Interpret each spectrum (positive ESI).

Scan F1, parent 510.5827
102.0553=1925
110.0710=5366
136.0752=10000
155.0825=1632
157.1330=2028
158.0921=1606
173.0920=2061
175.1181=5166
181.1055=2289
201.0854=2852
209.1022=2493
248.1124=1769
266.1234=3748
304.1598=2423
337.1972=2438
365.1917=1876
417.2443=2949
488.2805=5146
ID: Low-mass fragments fit 102.0553 C4H8NO2+. Retention 3.1 min.

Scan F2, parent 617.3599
115.0860=571 <C5H11N2O+>
129.1025=558
211.1549=554 <C10H19N4O+>
225.1233=1227 <C11H17N2O3+>
229.1157=547
243.1336=970
253.1644=2766
254.1689=628
358.2076=574
382.2087=534
399.2323=2357
400.2357=501
470.3030=744 <C20H44N3O9+>
498.2982=817
516.3122=698 <C22H42N7O7+>
555.3589=1196 <C25H47N8O6+>
599.3491=710 <C26H47N8O8+>
617.3607=10000 <C26H49N8O9+ (precursor)>
ID: Tentative composition C26H49N8O9+. Estimated probability 0.68. Retention 3.1 min.

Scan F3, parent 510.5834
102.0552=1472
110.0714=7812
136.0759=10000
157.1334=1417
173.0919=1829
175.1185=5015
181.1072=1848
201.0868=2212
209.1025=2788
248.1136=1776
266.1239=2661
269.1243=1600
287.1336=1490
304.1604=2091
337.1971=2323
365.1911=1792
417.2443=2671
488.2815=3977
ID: Low-mass fragments fit 102.0552 C4H8NO2+. Retention 3.2 min.

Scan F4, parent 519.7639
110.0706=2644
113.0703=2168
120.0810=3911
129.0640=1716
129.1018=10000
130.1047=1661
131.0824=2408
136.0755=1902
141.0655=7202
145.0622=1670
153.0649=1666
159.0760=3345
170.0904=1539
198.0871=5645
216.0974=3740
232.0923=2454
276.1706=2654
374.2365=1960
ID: No confident match or formula. Retention 3.2 min.

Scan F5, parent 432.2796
110.0708=919
115.0869=886
120.0811=1542
129.1015=2715
130.0851=971 <C6H12NO2+>
131.0716=943
133.0852=10000 <C6H13O3+>
136.0790=1004
155.1171=735
159.0902=1249
177.1114=3940 <C8H17O4+>
197.1279=910
209.1005=938 <C8H17O6+>
221.1362=1226 <C10H21O5+>
226.1530=1004
235.1071=773
240.1416=825
415.2538=1268 <C18H39O10+>
ID: Composition C18H42NO10+; not identified further. This scan alone may not settle the call. Estimated probability 0.93. Retention 3.2 min.

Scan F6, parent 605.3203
110.0693=3682 <C3H9N3Na+>
129.0997=7534
155.1137=1047
156.0725=10000
157.0780=1080
183.1451=3975
186.0826=1068
187.0659=1037
200.1714=1678
209.0982=1372
210.1531=1021
216.0932=1292
227.1081=6665
258.1040=1729
287.1297=1671
326.1745=2079
329.1725=1375
605.3187=2930
ID: Tentative composition C27H46N6NaO8+. Another ion of the same compound would help confirm this. Estimated probability 0.55. Retention 3.3 min.

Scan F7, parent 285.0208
92.0495=1532 <C6H6N+ (piece *c1ccc(N)cc1)>
93.0518=143
108.0446=10000 <C6H6NO+>
109.0474=651
110.0689=228
130.0163=1677 <C4H5ClN3+ (piece *Nc1ccc(Cl)nn1)>
131.0183=115
132.0139=525
156.0113=9102 <C6H6NO2S+ (piece *S(=O)(=O)c1ccc(N)cc1)>
156.0736=113
157.0145=530
158.0073=119
184.0746=330
185.0785=135
219.0447=115
ID: [M+H]+ of C10H9ClN4O2S, probably Sulfachloropyridazine, Nc1ccc(S(=O)(=O)Nc2ccc(Cl)nn2)cc1. Estimated probability 0.78. Retention 3.4 min.
Structure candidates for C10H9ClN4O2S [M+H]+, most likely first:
  Sulfachloropyridazine, Nc1ccc(S(=O)(=O)Nc2ccc(Cl)nn2)cc1, p=78%
  Sulfaclozine, Nc1ccc(S(=O)(=O)Nc2cncc(Cl)n2)cc1, p=4%
  other, p=18%

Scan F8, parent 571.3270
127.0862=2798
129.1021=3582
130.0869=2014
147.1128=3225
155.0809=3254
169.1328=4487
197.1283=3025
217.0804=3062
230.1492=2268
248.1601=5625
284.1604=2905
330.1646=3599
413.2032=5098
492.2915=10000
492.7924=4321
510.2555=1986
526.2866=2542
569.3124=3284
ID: Low-mass fragments fit 130.0869 C6H12NO2+. Retention 3.9 min.

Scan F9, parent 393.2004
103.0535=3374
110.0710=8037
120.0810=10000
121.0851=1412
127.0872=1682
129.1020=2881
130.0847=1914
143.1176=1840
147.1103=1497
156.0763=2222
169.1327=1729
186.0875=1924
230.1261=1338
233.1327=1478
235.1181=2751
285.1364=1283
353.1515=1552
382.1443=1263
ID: Not annotated. Retention 3.9 min.

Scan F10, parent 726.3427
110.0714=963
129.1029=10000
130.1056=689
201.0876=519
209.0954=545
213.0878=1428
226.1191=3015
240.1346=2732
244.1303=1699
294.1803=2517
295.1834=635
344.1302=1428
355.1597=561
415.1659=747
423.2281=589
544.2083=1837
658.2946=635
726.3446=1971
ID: Not annotated. Retention 4.3 min.

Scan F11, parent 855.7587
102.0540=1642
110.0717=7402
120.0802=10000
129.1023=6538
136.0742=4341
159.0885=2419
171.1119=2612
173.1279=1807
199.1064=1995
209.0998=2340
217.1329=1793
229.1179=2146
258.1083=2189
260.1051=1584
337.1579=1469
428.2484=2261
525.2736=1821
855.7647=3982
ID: Low-mass fragments fit 102.0540 C4H8NO2+. Retention 5.7 min.

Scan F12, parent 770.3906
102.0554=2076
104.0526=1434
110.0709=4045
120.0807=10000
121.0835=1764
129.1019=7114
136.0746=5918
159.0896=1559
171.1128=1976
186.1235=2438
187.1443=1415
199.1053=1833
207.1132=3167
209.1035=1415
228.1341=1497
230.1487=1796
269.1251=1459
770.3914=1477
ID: Low-mass fragments fit 102.0554 C4H8NO2+. Retention 5.8 min.

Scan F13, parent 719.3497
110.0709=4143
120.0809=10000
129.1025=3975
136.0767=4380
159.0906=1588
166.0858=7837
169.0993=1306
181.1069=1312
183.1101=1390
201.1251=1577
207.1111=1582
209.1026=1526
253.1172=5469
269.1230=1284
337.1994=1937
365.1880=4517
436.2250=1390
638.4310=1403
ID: Low-mass fragments fit 136.0767 C8H10NO+. Retention 6.0 min.

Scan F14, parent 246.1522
93.0692=2549 <C7H9+>
95.0866=2153 <C7H11+>
97.1000=2067 <C7H13+>
107.0852=2585 <C8H11+>
121.1003=4072 <C9H13+>
138.1261=2216
142.1598=6821 <C9H20N+>
149.1309=2018
154.1577=2067 <C10H20N+>
157.1041=2450 <C9H17S+>
163.1485=7573 <C12H19+>
173.1382=2932
180.1745=10000 <C12H22N+>
181.1631=3391
181.1699=1980
200.1481=5371 <C11H22NS+>
226.1796=2438
229.1257=3342 <C12H21O2S+>
ID: Tentative composition C12H24NO2S+. Estimated probability 0.66. Retention 6.0 min.

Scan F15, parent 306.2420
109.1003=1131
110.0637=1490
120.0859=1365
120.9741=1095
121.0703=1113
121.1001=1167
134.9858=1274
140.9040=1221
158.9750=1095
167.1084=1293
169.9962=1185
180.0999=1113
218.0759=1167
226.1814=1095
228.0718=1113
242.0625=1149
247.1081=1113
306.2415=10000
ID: Tentative composition C19H32NO2+. Some main peaks are unassigned, so the spectrum may be mixed. Retention 6.1 min.

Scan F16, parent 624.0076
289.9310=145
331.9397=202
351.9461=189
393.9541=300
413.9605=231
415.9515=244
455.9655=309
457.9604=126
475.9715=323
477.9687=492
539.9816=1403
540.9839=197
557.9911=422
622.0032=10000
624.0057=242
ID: Reads as inorganic or metal-containing ion. Estimated probability 0.80. Retention 6.3 min.

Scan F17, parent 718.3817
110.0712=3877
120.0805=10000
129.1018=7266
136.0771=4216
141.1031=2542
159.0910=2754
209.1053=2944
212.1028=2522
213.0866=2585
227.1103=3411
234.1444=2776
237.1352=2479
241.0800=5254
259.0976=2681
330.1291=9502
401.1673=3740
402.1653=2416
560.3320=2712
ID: Low-mass fragments fit 141.1031 C7H13N2O+. Retention 6.3 min.

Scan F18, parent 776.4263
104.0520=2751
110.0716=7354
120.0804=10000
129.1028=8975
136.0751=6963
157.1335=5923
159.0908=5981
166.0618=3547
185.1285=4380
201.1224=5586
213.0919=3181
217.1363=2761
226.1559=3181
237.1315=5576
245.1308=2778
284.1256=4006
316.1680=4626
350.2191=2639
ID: Unknown. Retention 6.3 min.

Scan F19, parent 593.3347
122.0616=116
124.0765=480 <C7H10NO+>
138.0915=100
164.0709=267
180.1025=10000 <C10H14NO2+>
181.1060=1088
182.1070=108
301.1552=1036 <C17H21N2O3+>
302.1585=263
303.1715=4729
304.1756=976
305.1753=155
343.1657=1289 <C19H23N2O4+>
344.1719=990
345.1750=374
466.2338=158
468.2500=867
469.2519=245
ID: Tentatively Urobilinogen, CCC1=C(C)C(Cc2[nH]c(Cc3[nH]c(CC4NC(=O)C(C)=C4CC)c(C)c3CCC(=O)O)c(CCC(=O)O)c2C)NC1=O (C33H44N4O6, [M+H]+). Estimated probability 0.64. Retention 7.0 min.
Structure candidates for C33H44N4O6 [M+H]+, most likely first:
  Urobilinogen, CCC1=C(C)C(Cc2[nH]c(Cc3[nH]c(CC4NC(=O)C(C)=C4CC)c(C)c3CCC(=O)O)c(CCC(=O)O)c2C)NC1=O, p=64%
  CCC1=C(C)C(Cc2[nH]c(Cc3[nH]c(CC4NC(=O)C(CC)=C4C)c(C)c3CCC(=O)O)c(CCC(=O)O)c2C)NC1=O, p=6%
  other, p=30%

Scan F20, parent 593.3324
124.0760=496 <C7H10NO+>
138.0910=119
164.0695=231
180.1022=10000 <C10H14NO2+>
181.1052=1066
182.1079=109
301.1537=624 <C17H21N2O3+>
302.1562=125
303.1707=4185 <C17H23N2O3+>
304.1736=842
305.1791=117
343.1646=996 <C19H23N2O4+>
344.1707=674
345.1769=167
468.2490=745
469.2503=207
470.2607=142
ID: Tentatively Urobilinogen, CCC1=C(C)C(Cc2[nH]c(Cc3[nH]c(CC4NC(=O)C(C)=C4CC)c(C)c3CCC(=O)O)c(CCC(=O)O)c2C)NC1=O (C33H44N4O6, [M+H]+). Estimated probability 0.65. Retention 7.1 min.
Structure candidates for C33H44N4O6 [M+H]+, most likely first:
  Urobilinogen, CCC1=C(C)C(Cc2[nH]c(Cc3[nH]c(CC4NC(=O)C(C)=C4CC)c(C)c3CCC(=O)O)c(CCC(=O)O)c2C)NC1=O, p=65%
  CCC1=C(C)C(Cc2[nH]c(Cc3[nH]c(CC4NC(=O)C(CC)=C4C)c(C)c3CCC(=O)O)c(CCC(=O)O)c2C)NC1=O, p=6%
  other, p=29%

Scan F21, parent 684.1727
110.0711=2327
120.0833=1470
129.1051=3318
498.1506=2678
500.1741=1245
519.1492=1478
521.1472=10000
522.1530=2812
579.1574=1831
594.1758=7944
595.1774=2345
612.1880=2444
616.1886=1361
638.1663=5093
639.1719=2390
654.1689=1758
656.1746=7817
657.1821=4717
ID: Losses from the precursor: CO to 656.1746, CH2O2 to 638.1663. Retention 7.3 min.

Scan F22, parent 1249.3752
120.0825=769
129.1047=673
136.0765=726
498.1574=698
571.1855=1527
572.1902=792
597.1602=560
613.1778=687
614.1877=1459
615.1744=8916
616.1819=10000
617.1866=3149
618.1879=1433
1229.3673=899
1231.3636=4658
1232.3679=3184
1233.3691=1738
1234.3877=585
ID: Losses from the precursor: H2O to 1231.3636. Low-mass fragments fit 136.0765 C8H10NO+. Retention 7.4 min.

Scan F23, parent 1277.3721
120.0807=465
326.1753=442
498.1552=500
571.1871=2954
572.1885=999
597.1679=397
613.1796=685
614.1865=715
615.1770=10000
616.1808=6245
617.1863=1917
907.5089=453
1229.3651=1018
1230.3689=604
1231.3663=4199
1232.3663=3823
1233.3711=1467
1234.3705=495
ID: Losses from the precursor: CH2O2 to 1231.3663, CH4S to 1229.3651. Retention 7.4 min.

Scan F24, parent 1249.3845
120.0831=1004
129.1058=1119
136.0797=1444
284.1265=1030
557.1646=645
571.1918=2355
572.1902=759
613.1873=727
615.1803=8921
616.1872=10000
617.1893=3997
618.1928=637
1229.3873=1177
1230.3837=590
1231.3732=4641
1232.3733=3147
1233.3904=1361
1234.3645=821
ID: Losses from the precursor: H2O to 1231.3732, HF to 1229.3873. Retention 7.4 min.

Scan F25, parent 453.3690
138.1240=453
173.1275=380
180.1747=442 <C12H22N+>
182.1893=471 <C12H24N+>
193.1583=373
208.1687=369
209.2040=519
210.1846=10000 <C13H24NO+>
211.1872=2284
227.2120=2510 <C13H27N2O+>
228.2165=541
401.3202=406
418.3328=596 <C26H44NO3+>
419.3400=435
435.3525=388
436.3360=369
437.3392=530 <C25H45N2O4+>
453.3640=508 <C26H49N2O4+ (precursor)>
ID: Tentative composition C26H49N2O4+. This scan alone may not settle the call. Estimated probability 0.82. Retention 7.7 min.

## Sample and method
Organism or sample type: Homo sapiens
MS platform: maXis
Method: aqueous extract, maXis
Material: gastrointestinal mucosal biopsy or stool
Title: Human dataset
Repository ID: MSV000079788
